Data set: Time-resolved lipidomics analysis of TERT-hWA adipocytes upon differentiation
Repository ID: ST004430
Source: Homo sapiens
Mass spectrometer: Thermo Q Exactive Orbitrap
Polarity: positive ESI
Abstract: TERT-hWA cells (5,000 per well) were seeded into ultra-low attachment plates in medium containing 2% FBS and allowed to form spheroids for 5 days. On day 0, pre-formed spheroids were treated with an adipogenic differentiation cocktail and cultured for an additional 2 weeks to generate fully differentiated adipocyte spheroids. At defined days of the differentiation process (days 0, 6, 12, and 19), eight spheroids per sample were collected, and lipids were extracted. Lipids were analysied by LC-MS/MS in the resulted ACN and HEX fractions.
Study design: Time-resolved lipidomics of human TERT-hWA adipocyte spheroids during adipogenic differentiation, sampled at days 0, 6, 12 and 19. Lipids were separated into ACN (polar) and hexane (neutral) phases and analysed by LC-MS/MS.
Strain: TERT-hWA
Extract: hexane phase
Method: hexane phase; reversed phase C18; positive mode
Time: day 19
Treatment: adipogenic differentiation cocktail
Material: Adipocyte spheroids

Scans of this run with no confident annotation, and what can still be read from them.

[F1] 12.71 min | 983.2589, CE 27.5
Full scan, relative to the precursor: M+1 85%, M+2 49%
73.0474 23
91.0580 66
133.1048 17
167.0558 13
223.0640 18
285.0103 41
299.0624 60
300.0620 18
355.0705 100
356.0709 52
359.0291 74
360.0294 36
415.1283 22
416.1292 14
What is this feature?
Likely siloxane background ion.

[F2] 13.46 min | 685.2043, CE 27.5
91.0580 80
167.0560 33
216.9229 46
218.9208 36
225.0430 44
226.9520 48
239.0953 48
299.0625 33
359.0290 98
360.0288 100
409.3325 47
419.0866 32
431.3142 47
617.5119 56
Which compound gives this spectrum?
Not annotated. The spectrum may be mixed.

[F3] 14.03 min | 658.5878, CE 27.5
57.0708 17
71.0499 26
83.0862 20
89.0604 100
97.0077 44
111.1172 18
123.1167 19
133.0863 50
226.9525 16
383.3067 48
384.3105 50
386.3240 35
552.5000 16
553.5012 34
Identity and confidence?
Fragments with one fitting formula: 133.0863 C6H13O3+, 111.1172 C8H15+, 89.0604 C4H9O2+, 83.0862 C6H11+, 71.0499 C4H7O+. Often a marker: 133.0863 (polyethylene glycol unit), 89.0604 (polyethylene glycol unit); isomers are possible.

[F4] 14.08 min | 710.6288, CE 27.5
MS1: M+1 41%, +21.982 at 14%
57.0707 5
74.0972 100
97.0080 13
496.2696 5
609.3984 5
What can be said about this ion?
Fragments with one fitting formula: 74.0972 C4H12N+. Ranked ion formulas (unconfirmed): C43H84NO6+, score 0.15.

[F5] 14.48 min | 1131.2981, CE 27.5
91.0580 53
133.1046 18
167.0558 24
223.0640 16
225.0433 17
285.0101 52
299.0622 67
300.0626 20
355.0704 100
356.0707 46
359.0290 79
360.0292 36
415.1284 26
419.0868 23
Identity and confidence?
Likely siloxane background ion.

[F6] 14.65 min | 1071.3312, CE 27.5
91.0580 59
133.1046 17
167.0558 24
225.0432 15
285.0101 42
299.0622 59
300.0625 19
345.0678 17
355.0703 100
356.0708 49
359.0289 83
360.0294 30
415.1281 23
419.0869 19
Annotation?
Likely siloxane background ion.

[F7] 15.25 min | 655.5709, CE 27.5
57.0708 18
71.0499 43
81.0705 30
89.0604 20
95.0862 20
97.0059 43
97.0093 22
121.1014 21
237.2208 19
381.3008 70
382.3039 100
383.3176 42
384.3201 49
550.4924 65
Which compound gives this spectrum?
Ion formula C39H76NO6+; adduct and structure open. Class: Glycerolipids. What was isolated is the M+1 isotope of that ion.

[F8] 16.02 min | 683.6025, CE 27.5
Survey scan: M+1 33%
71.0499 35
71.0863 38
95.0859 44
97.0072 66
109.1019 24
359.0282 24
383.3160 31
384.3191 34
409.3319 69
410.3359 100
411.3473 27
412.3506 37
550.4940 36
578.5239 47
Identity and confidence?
Ion formula C41H80NO6+; adduct and structure open. Class: Glycerolipids. What was isolated is the M+1 isotope of that ion.
